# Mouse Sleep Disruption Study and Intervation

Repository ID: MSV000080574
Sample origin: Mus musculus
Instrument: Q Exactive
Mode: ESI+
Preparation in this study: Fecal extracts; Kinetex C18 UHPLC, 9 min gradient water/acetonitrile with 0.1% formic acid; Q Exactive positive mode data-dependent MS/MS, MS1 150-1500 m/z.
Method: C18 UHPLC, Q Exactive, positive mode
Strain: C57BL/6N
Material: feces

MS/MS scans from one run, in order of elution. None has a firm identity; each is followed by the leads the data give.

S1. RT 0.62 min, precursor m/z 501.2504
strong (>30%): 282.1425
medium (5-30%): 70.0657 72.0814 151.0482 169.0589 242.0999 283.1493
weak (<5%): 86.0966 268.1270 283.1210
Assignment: Low-mass fragments fit 72.0814 C4H10N+, 70.0657 C4H8N+.

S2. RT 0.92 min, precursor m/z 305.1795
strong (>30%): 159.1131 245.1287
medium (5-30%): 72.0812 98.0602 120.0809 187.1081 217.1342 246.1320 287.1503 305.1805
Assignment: Low-mass fragments fit 120.0809 C8H10N+, 72.0812 C4H10N+.

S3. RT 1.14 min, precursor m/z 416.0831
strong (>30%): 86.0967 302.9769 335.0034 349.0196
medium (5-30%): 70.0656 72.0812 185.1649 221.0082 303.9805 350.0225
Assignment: Low-mass fragments fit 86.0967 C5H12N+, 72.0812 C4H10N+, 70.0656 C4H8N+. Commonly read as 86.0967 (leucine or isoleucine immonium), though other structures fit.

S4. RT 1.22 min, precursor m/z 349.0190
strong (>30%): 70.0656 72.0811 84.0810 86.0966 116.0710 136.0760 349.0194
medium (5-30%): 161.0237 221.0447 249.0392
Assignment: Low-mass fragments fit 116.0710 C5H10NO2+, 86.0966 C5H12N+, 84.0810 C5H10N+, 72.0811 C4H10N+, 70.0656 C4H8N+. Commonly read as 86.0966 (leucine or isoleucine immonium), 84.0810 (lysine or pipecolate immonium), 70.0656 (proline immonium), though other structures fit.

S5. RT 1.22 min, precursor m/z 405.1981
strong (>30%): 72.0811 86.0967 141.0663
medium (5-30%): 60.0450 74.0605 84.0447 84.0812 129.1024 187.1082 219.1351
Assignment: Likely formula C16H28N4O8 ([M+H]+, ion C16H29N4O8+). Class: Polypeptides. A better scan would help confirm this.
Peak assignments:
  219.1351: C9H19N2O4+
  187.1082: C8H15N2O3+
  141.0663: C6H9N2O2+
  129.1024: C6H13N2O+
  86.0967: C5H12N+
  84.0812: C5H10N+
  84.0447: C4H6NO+
  74.0605: C3H8NO+
  72.0811: C4H10N+
  60.0450: C2H6NO+

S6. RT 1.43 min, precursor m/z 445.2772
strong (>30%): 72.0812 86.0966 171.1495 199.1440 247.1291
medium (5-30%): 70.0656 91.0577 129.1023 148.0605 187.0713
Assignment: Low-mass fragments fit 86.0966 C5H12N+, 72.0812 C4H10N+, 70.0656 C4H8N+. Commonly read as 86.0966 (leucine or isoleucine immonium), 70.0656 (proline immonium), though other structures fit.

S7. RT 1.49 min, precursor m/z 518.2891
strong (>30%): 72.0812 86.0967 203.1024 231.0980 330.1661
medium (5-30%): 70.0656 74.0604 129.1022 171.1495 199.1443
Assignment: Low-mass fragments fit 86.0967 C5H12N+, 74.0604 C3H8NO+, 72.0812 C4H10N+, 70.0656 C4H8N+. Commonly read as 86.0967 (leucine or isoleucine immonium), 70.0656 (proline immonium), though other structures fit.

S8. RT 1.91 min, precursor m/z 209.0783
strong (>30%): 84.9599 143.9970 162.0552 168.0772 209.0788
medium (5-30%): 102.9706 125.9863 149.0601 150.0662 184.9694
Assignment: Best ion formula, uncertain: C9H14NaO4+. This ion alone may not settle the call. Much of the strong signal is not assigned to this ion.

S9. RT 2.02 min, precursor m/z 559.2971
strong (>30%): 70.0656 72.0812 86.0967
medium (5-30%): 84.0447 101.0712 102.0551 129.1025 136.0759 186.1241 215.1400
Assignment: Low-mass fragments fit 102.0551 C4H8NO2+, 101.0712 C4H9N2O+, 86.0967 C5H12N+, 84.0447 C4H6NO+, 72.0812 C4H10N+, 70.0656 C4H8N+. Commonly read as 86.0967 (leucine or isoleucine immonium), 84.0447 (glutamate or glutamine fragment), 70.0656 (proline immonium), though other structures fit.

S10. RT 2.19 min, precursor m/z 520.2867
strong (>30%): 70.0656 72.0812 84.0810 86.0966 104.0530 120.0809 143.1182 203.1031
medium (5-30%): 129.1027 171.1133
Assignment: Low-mass fragments fit 129.1027 C6H13N2O+, 120.0809 C8H10N+, 86.0966 C5H12N+, 84.0810 C5H10N+, 72.0812 C4H10N+, 70.0656 C4H8N+. Commonly read as 120.0809 (phenylalanine immonium), 86.0966 (leucine or isoleucine immonium), 84.0810 (lysine or pipecolate immonium), though other structures fit.

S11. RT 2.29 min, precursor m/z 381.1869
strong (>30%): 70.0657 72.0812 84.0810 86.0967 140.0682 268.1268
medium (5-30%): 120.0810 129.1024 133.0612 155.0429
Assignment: Low-mass fragments fit 120.0810 C8H10N+, 86.0967 C5H12N+, 84.0810 C5H10N+, 72.0812 C4H10N+, 70.0657 C4H8N+. Commonly read as 120.0810 (phenylalanine immonium), 86.0967 (leucine or isoleucine immonium), 84.0810 (lysine or pipecolate immonium), though other structures fit.

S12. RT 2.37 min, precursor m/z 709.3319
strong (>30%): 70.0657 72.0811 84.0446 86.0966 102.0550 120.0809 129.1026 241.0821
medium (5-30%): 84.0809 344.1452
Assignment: Low-mass fragments fit 129.1026 C6H13N2O+, 120.0809 C8H10N+, 102.0550 C4H8NO2+, 86.0966 C5H12N+, 84.0809 C5H10N+, 84.0446 C4H6NO+, 72.0811 C4H10N+, 70.0657 C4H8N+. Commonly read as 120.0809 (phenylalanine immonium), 86.0966 (leucine or isoleucine immonium), 84.0809 (lysine or pipecolate immonium), though other structures fit.

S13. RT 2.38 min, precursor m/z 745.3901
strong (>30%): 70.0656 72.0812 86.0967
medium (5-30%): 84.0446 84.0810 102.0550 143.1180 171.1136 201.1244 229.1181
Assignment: Low-mass fragments fit 102.0550 C4H8NO2+, 86.0967 C5H12N+, 84.0810 C5H10N+, 84.0446 C4H6NO+, 72.0812 C4H10N+, 70.0656 C4H8N+. Commonly read as 86.0967 (leucine or isoleucine immonium), 84.0810 (lysine or pipecolate immonium), 84.0446 (glutamate or glutamine fragment), though other structures fit.

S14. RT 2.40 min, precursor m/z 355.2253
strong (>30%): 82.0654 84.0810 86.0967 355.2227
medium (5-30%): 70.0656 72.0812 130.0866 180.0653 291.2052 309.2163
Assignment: Likely formula C18H30N2O5 ([M+H]+, ion C18H31N2O5+).
Peak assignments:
  355.2227: C18H31N2O5+ (precursor)
  309.2163: C17H29N2O3+
  180.0653: C9H10NO3+
  130.0866: C6H12NO2+
  86.0967: C5H12N+
  84.0810: C5H10N+
  82.0654: C5H8N+
  72.0812: C4H10N+
  70.0656: C4H8N+

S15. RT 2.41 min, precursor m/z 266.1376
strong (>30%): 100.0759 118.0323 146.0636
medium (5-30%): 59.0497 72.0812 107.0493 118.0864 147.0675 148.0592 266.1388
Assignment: Composition C14H20NO4+; not identified further.

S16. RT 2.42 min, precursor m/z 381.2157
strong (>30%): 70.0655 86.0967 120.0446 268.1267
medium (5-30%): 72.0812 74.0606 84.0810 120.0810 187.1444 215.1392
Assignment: Low-mass fragments fit 120.0810 C8H10N+, 86.0967 C5H12N+, 84.0810 C5H10N+, 74.0606 C3H8NO+, 72.0812 C4H10N+, 70.0655 C4H8N+. Commonly read as 120.0810 (phenylalanine immonium), 86.0967 (leucine or isoleucine immonium), 84.0810 (lysine or pipecolate immonium), though other structures fit.

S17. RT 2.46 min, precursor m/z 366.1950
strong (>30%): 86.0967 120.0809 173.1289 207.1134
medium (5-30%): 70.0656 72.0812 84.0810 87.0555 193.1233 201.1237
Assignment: Low-mass fragments fit 120.0809 C8H10N+, 87.0555 C3H7N2O+, 86.0967 C5H12N+, 84.0810 C5H10N+, 72.0812 C4H10N+, 70.0656 C4H8N+. Commonly read as 120.0809 (phenylalanine immonium), 86.0967 (leucine or isoleucine immonium), 84.0810 (lysine or pipecolate immonium), though other structures fit.

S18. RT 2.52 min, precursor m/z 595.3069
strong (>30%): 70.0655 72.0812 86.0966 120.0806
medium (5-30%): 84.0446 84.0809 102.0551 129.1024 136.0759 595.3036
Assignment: Low-mass fragments fit 120.0806 C8H10N+, 102.0551 C4H8NO2+, 86.0966 C5H12N+, 84.0809 C5H10N+, 84.0446 C4H6NO+, 72.0812 C4H10N+, 70.0655 C4H8N+. Commonly read as 120.0806 (phenylalanine immonium), 86.0966 (leucine or isoleucine immonium), 84.0809 (lysine or pipecolate immonium), though other structures fit. Ranked ion formulas (unconfirmed): C26H47N2O13+, score 0.10.

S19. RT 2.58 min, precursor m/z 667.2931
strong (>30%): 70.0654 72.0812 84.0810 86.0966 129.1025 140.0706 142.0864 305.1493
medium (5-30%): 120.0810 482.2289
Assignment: Best ion formula, uncertain: C34H43N4O10+.
Peak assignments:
  482.2289: C26H32N3O6+
  305.1493: C16H21N2O4+
  142.0864: C7H12NO2+
  140.0706: C7H10NO2+
  129.1025: C6H13N2O+
  120.0810: C8H10N+
  86.0966: C5H12N+
  84.0810: C5H10N+
  72.0812: C4H10N+
  70.0654: C4H8N+

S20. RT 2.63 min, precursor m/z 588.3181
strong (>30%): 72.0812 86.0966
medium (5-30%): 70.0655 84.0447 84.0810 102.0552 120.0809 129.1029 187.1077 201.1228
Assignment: Low-mass fragments fit 129.1029 C6H13N2O+, 120.0809 C8H10N+, 102.0552 C4H8NO2+, 86.0966 C5H12N+, 84.0810 C5H10N+, 84.0447 C4H6NO+, 72.0812 C4H10N+, 70.0655 C4H8N+. Commonly read as 86.0966 (leucine or isoleucine immonium), 70.0655 (proline immonium), though other structures fit.

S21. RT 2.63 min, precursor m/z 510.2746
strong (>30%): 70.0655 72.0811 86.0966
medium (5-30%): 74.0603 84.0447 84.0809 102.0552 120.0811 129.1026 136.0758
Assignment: Low-mass fragments fit 129.1026 C6H13N2O+, 120.0811 C8H10N+, 102.0552 C4H8NO2+, 86.0966 C5H12N+, 84.0809 C5H10N+, 84.0447 C4H6NO+, 74.0603 C3H8NO+, 72.0811 C4H10N+, 70.0655 C4H8N+. Commonly read as 120.0811 (phenylalanine immonium), 84.0809 (lysine or pipecolate immonium), 84.0447 (glutamate or glutamine fragment), though other structures fit.

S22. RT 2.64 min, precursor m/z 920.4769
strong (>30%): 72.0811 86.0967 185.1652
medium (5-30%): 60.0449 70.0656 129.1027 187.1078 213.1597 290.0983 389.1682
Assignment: Low-mass fragments fit 129.1027 C6H13N2O+, 86.0967 C5H12N+, 72.0811 C4H10N+, 70.0656 C4H8N+, 60.0449 C2H6NO+. Commonly read as 86.0967 (leucine or isoleucine immonium), 70.0656 (proline immonium), though other structures fit.

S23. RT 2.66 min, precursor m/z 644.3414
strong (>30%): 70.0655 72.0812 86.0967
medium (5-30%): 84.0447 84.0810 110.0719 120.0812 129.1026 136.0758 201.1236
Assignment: Low-mass fragments fit 129.1026 C6H13N2O+, 120.0812 C8H10N+, 86.0967 C5H12N+, 84.0810 C5H10N+, 84.0447 C4H6NO+, 72.0812 C4H10N+, 70.0655 C4H8N+. Commonly read as 120.0812 (phenylalanine immonium), 86.0967 (leucine or isoleucine immonium), 70.0655 (proline immonium), though other structures fit.

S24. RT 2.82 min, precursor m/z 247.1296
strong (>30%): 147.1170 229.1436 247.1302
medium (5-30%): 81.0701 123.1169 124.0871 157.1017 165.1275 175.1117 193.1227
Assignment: Best ion formula, uncertain: C10H19N2O5+. The call may need more than this one scan.

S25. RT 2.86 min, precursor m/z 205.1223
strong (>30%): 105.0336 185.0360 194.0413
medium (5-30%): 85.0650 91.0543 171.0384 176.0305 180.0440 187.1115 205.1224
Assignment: Likely formula C13H16O2 ([M+H]+, ion C13H17O2+). Much of the strong signal is not assigned to this ion.

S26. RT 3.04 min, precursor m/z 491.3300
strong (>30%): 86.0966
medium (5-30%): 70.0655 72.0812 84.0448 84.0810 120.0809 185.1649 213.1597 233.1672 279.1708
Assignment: Low-mass fragments fit 120.0809 C8H10N+, 86.0966 C5H12N+, 84.0810 C5H10N+, 84.0448 C4H6NO+, 72.0812 C4H10N+, 70.0655 C4H8N+. Commonly read as 120.0809 (phenylalanine immonium), 86.0966 (leucine or isoleucine immonium), though other structures fit.

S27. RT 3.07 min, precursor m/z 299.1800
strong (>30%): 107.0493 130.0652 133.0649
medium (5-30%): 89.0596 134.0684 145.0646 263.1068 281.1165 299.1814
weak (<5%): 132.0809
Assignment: Low-mass fragments fit 89.0596 C4H9O2+.

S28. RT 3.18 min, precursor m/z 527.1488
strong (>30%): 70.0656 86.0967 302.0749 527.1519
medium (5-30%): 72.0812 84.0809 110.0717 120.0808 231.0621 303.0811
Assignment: Low-mass fragments fit 120.0808 C8H10N+, 86.0967 C5H12N+, 84.0809 C5H10N+, 72.0812 C4H10N+, 70.0656 C4H8N+. Commonly read as 86.0967 (leucine or isoleucine immonium), 84.0809 (lysine or pipecolate immonium), 70.0656 (proline immonium), though other structures fit.

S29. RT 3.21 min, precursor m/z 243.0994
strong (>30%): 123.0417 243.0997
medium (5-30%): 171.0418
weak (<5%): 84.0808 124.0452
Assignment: Best ion formula, uncertain: C13H16NaO3+.
Peak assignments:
  243.0997: C13H16NaO3+ (precursor)
  171.0418: C9H8NaO2+
  123.0417: C5H8NaO2+

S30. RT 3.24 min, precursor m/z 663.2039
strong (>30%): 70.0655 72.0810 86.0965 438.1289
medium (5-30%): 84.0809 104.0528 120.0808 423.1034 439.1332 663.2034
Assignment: Low-mass fragments fit 120.0808 C8H10N+, 86.0965 C5H12N+, 84.0809 C5H10N+, 72.0810 C4H10N+, 70.0655 C4H8N+. Commonly read as 120.0808 (phenylalanine immonium), 86.0965 (leucine or isoleucine immonium), 84.0809 (lysine or pipecolate immonium), though other structures fit.

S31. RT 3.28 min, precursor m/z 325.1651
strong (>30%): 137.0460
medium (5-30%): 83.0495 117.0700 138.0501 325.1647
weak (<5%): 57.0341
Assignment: Likely formula C18H20N4O2 ([M+H]+, ion C18H21N4O2+).
Peak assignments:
  325.1647: C18H21N4O2+ (precursor)
  137.0460: C5H5N4O+
  117.0700: C9H9+
  83.0495: C5H7O+
  57.0341: C3H5O+

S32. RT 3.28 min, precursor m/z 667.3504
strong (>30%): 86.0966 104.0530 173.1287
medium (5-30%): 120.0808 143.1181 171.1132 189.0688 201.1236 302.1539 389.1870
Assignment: Likely formula C31H50N6O8S ([M+H]+, ion C31H51N6O8S+).
Peak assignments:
  389.1870: C16H29N4O5S+
  201.1236: C9H17N2O3+
  189.0688: C7H13N2O2S+
  173.1287: C8H17N2O2+
  171.1132: C8H15N2O2+
  143.1181: C7H15N2O+
  120.0808: C8H10N+
  104.0530: C4H10NS+
  86.0966: C5H12N+

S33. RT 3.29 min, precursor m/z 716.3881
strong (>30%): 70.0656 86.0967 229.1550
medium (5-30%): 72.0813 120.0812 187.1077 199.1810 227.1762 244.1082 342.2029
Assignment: Low-mass fragments fit 120.0812 C8H10N+, 86.0967 C5H12N+, 72.0813 C4H10N+, 70.0656 C4H8N+. Commonly read as 120.0812 (phenylalanine immonium), 86.0967 (leucine or isoleucine immonium), 70.0656 (proline immonium), though other structures fit.

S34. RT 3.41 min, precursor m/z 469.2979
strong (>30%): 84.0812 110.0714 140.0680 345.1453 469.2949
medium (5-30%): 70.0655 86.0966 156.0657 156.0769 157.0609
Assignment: Low-mass fragments fit 157.0609 C6H9N2O3+, 86.0966 C5H12N+, 84.0812 C5H10N+, 70.0655 C4H8N+. Commonly read as 86.0966 (leucine or isoleucine immonium), 84.0812 (lysine or pipecolate immonium), 70.0655 (proline immonium), though other structures fit.
